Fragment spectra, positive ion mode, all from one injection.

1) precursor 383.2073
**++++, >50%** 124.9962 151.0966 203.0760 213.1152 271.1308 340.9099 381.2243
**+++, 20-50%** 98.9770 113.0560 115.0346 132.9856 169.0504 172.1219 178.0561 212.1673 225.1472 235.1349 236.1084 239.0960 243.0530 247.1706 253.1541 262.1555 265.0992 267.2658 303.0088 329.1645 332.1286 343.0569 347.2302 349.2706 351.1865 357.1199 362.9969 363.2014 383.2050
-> Neutral losses: HF to 363.2014, HCl to 347.2302. No formula scored well. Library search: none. tR 3.6 min.

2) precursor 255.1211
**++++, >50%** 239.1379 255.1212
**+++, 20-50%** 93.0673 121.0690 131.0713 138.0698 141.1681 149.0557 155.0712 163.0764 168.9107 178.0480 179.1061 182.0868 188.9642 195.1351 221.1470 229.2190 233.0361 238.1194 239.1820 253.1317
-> Ion formula probably C11H20NaO5+. Another ion of the same compound would help confirm this. tR 3.2 min.

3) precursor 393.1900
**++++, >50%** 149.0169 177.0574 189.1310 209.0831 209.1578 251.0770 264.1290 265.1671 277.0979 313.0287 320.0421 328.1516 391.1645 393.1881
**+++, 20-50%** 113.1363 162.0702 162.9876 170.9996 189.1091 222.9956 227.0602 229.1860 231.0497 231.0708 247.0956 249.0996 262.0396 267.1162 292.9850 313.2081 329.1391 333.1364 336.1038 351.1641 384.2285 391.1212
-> Ion formula probably C19H30NaO7+. Another ion of the same compound would help confirm this. Much of the strong signal is not assigned to this ion. tR 3.1 min.

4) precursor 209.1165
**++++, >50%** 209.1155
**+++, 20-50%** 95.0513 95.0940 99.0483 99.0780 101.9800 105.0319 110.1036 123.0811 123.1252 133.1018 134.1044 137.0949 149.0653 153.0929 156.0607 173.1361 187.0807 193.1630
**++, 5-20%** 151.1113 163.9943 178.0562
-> Ion formula probably C12H17O3+. A better scan would help confirm this. Much of the strong signal is not assigned to this ion. tR 3.7 min.

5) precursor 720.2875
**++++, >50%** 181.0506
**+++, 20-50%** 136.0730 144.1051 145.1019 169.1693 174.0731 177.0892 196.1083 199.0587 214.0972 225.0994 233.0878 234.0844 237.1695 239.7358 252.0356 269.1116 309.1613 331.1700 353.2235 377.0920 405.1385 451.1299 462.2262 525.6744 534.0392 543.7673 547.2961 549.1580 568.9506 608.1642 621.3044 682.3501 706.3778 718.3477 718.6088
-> Ion formula probably C35H46NO15+. Likely class: Tannins. A better scan would help confirm this. tR 3.6 min.
Peak formulas, by exact mass: 608.1642 C27H30NO15+; 549.1580 C26H29O13+; 547.2961 C33H41NO6+•; 462.2262 C28H32NO5+; 451.1299 C17H25NO13+•; 405.1385 C17H25O11+; 377.0920 C11H21O14+; 353.2235 C27H29+; 331.1700 C23H23O2+; 309.1613 C24H21+; 252.0356 C7H10NO9+; 237.1695 C11H25O5+; 225.0994 C11H15NO4+•; 214.0972 C14H14O2+•; 199.0587 C9H11O5+; 196.1083 C11H16O3+•; 181.0506 C9H9O4+; 145.1019 C11H13+

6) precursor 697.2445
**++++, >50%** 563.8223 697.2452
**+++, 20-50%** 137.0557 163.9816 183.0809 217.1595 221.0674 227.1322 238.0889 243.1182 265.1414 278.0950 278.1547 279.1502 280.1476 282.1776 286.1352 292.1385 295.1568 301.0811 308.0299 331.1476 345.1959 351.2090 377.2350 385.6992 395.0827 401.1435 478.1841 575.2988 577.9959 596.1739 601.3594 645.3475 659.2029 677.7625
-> Ion formula probably C34H42NaO14+. Another ion of the same compound would help confirm this. tR 3.6 min.

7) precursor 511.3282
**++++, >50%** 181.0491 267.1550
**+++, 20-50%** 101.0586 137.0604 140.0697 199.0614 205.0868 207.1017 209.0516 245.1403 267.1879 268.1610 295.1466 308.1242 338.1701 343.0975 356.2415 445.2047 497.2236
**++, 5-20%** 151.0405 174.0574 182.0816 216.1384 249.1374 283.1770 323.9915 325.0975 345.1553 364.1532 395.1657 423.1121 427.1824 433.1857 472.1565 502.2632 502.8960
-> Ion formula probably C26H48NaO8+. A better scan would help confirm this. Much of the strong signal is not assigned to this ion. tR 3.0 min.

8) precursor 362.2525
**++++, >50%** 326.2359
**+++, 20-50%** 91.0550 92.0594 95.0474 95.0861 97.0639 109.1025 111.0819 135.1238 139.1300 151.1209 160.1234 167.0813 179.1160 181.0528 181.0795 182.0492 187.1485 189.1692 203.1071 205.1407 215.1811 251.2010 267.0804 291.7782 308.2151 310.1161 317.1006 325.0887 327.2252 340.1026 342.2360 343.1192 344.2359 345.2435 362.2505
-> Ion formula probably C18H36NO6+. A better scan would help confirm this. Much of the strong signal is not assigned to this ion. tR 3.3 min.

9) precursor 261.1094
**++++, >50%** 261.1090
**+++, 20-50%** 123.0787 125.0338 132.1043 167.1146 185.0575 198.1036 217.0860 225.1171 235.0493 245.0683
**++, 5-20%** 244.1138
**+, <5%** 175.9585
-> Ion formula probably C13H18NaO4+. Another ion of the same compound would help confirm this. tR 1.7 min.

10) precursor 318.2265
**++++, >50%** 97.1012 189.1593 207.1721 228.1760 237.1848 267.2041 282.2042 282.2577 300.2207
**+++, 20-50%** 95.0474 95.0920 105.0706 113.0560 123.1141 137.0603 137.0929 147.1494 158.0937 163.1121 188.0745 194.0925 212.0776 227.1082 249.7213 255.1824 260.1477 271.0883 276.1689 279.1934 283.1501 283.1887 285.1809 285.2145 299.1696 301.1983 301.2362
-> Ion formula probably C16H32NO5+. A better scan would help confirm this. Much of the strong signal is not assigned to this ion. tR 3.4 min.

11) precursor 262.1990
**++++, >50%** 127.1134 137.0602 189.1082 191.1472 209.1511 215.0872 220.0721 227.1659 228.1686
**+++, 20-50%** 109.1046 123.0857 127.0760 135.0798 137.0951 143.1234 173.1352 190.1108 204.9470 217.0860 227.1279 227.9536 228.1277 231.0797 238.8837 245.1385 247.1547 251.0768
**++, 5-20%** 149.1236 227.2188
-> Ion formula probably C13H28NO4+. A better scan would help confirm this. Much of the strong signal is not assigned to this ion. tR 2.9 min.

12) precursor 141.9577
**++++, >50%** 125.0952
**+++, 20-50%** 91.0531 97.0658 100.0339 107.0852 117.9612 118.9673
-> No formula scored well. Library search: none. tR 1.1 min.

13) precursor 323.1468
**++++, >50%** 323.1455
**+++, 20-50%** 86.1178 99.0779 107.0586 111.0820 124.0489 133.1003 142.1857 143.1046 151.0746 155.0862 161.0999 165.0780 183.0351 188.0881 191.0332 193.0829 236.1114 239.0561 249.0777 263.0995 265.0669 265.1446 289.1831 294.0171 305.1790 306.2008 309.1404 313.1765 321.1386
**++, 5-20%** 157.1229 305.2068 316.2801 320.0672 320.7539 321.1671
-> By mass alone: 157.1229 C9H17O2+, 155.0862 C12H11+. No formula scored well. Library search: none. tR 3.6 min.

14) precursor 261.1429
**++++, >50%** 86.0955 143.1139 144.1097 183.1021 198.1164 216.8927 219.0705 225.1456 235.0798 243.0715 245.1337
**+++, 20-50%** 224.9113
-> Ion formula probably C11H21N2O5+. A better scan would help confirm this. Much of the strong signal is not assigned to this ion. tR 1.7 min.

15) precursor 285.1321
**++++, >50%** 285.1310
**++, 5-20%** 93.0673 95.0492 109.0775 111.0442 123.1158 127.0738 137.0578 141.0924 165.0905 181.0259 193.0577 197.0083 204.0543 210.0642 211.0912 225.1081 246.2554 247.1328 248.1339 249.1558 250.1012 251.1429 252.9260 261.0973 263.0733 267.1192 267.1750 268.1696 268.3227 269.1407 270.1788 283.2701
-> Ion formula probably C12H22NaO6+. Another ion of the same compound would help confirm this. tR 3.0 min.

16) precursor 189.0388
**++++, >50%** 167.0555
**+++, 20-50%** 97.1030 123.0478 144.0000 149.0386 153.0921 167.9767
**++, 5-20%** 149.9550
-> Likely siloxane background ion. A better scan would help confirm this. tR 2.9 min.

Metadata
Species named by the depositors: Homo sapiens
MS platform: maXis
Preparation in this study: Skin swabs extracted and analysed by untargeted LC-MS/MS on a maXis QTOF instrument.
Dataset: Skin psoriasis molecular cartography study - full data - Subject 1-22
Tags: Skin, Psoriasis
